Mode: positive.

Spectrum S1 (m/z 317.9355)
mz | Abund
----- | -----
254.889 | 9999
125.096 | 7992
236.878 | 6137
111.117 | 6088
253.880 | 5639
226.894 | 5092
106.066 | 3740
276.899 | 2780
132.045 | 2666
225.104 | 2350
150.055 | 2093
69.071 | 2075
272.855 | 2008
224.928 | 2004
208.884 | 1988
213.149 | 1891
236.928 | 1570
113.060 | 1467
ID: Unknown. The spectrum may be mixed. Eluted at 390 s. Energy setting: 30.

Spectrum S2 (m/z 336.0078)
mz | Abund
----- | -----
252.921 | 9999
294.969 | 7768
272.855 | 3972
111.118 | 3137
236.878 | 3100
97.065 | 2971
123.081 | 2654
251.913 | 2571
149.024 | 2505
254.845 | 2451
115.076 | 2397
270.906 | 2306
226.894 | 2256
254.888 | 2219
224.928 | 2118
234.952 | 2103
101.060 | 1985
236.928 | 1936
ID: Likely metal adduct ion. The spectrum may be mixed. Eluted at 390 s. Energy setting: 30.

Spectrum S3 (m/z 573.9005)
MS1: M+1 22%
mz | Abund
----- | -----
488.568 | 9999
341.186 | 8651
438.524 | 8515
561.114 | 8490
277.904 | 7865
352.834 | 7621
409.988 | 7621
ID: Likely inorganic or metal-containing ion. Eluted at 402 s. Energy setting: 30.

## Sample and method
Source given for the study: Reticulitermes speratus
MS platform: Q Exactive
Run details: tissue: Queen food; isolate: QF_MT552; organism: Reticulitermes speratus
Accession: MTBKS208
